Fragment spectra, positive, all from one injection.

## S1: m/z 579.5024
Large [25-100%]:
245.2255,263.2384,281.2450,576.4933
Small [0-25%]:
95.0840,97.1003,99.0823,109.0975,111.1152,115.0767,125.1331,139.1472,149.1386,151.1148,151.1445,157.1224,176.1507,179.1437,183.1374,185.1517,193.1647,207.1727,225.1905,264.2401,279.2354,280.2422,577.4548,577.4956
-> Main product ions: 281.2450 C18H33O2+, 263.2384 C18H31O+, 245.2255 C18H29+, 183.1374 C11H19O2+. Tentative composition C36H67O5+. (p = 0.60). RT 8.8 min.
Possible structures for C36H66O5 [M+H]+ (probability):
CCCCCCC(O)CC=CCCCCCCCC(=O)OC(CC=CCCCCCCCC(=O)O)CCCCCC, p=28%
CCCCCCC(O)CC=CCCCCCCCC(=O)OC(=O)CCCCCCCC=CCC(O)CCCCCC, p=11%
CCCCCCC(CC=CCCCCCCCC(=O)O)OC(CC=CCCCCCCCC(=O)O)CCCCCC, p=6%
CCCCCC=CCC(CCCCCCCCC(=O)O)OC(CC=CCCCCC)CCCCCCCCC(=O)O, p=3%
not listed, p=52%

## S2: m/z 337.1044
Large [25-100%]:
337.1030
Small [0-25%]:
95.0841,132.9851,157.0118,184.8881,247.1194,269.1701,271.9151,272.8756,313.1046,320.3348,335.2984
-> Tentative composition C18H18NaO5+. A better scan would help confirm this. RT 8.9 min.

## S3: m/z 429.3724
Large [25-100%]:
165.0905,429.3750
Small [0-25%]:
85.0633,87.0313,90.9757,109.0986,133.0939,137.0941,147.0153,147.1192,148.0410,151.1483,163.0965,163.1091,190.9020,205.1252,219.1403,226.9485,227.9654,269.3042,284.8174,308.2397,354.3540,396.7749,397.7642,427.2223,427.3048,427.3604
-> Composition C29H49O2+; not identified further. A better scan would help confirm this. RT 8.9 min.

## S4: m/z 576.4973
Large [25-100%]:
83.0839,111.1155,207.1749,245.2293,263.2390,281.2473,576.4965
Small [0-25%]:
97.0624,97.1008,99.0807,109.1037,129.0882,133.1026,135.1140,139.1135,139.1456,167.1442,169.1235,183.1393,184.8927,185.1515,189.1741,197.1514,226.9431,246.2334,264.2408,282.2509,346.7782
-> Tentative composition C36H66NO4+. A better scan would help confirm this. (p = 0.73). RT 8.8 min.

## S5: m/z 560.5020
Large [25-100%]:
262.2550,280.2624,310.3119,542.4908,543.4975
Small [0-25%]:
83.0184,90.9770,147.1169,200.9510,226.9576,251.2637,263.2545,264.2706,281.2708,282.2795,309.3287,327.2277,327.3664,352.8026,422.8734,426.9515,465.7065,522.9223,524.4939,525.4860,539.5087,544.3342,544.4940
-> Precursor loses H2O to 542.4908. Tentatively the lipid Cer 36:4;O2 (C36H65NO3, [M+H]+). (p = 0.59). RT 9.0 min.

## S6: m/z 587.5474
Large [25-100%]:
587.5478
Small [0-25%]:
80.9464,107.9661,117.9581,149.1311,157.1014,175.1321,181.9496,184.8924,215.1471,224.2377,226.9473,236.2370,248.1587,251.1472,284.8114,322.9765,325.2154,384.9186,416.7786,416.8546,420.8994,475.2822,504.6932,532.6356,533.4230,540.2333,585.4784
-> Tentative composition C36H72N2NaO2+. Another ion of the same compound would help confirm this. RT 8.8 min.

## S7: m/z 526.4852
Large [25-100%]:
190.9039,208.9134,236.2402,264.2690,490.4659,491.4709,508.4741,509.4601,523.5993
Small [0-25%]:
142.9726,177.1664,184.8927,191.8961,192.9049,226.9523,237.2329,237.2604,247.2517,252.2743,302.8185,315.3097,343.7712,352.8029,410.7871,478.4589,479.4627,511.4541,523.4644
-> Precursor loses H2O to 508.4741. Tentative composition C32H64NO4+. Some main peaks are unassigned, so the spectrum may be mixed. RT 8.9 min.

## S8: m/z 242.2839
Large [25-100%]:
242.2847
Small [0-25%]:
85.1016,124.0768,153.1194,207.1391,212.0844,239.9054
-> Tentative composition C16H36N+. RT 8.9 min.

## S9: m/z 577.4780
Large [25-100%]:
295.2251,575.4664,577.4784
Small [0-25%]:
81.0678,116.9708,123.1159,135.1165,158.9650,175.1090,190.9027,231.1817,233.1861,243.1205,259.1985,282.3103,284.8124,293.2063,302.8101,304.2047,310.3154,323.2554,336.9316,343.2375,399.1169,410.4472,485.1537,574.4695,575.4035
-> Tentative composition C36H65O5+. A better scan would help confirm this. RT 9.0 min.

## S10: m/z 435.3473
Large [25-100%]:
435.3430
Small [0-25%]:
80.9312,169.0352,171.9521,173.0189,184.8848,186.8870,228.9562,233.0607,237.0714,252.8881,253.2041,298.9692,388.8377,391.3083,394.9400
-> Tentative composition C25H48NaO4+. Another ion of the same compound would help confirm this. RT 8.9 min.

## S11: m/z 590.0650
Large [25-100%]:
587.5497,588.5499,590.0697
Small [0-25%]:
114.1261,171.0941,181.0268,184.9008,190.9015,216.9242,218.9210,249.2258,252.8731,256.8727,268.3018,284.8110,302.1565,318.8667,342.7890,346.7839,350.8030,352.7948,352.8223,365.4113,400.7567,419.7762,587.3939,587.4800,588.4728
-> Reads as inorganic or metal-containing ion. A better scan would help confirm this. (p = 0.78). RT 8.8 min.

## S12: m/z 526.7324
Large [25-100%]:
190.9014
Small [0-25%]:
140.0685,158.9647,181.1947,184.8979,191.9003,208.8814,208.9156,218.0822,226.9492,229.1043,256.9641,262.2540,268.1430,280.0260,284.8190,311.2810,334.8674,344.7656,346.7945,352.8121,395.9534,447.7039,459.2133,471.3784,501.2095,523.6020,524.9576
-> Reads as inorganic or metal-containing ion. A better scan would help confirm this. (p = 0.70). RT 9.0 min.

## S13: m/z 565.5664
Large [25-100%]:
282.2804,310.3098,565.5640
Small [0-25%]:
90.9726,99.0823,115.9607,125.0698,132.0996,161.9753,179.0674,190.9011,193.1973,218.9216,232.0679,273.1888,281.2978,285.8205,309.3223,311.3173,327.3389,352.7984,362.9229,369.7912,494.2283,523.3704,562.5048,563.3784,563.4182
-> Composition C36H73N2O2+; not identified further. A better scan would help confirm this. RT 8.8 min.

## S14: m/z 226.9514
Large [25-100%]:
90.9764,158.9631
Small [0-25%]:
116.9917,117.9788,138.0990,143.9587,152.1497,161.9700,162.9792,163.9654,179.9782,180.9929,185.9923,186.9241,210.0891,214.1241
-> Reads as salt cluster ion (C3H3O6Na4+). A better scan would help confirm this. (p = 0.91). RT 9.0 min.

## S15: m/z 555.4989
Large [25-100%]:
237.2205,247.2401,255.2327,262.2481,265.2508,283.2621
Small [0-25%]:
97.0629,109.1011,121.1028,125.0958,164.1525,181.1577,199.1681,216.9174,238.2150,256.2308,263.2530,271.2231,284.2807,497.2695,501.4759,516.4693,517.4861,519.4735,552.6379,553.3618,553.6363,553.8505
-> Precursor loses 2 H2O to 519.4735. Peaks explained: 283.2621 C18H35O2+, 265.2508 C18H33O+, 255.2327 C16H31O2+, 237.2205 C16H29O+. Tentative composition C34H67O5+. (p = 0.78). RT 9.0 min.

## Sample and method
Sample origin: Homo sapiens
MS platform: impact
Preparation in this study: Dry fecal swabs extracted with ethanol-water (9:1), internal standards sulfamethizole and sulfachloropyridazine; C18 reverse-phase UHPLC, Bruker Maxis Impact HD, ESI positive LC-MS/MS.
Time: day 2
Method: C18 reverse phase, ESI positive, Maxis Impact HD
Clinical group: healthy
Extract: ethanol-water (9:1)
Material: feces
Project: Malawi Legume Study
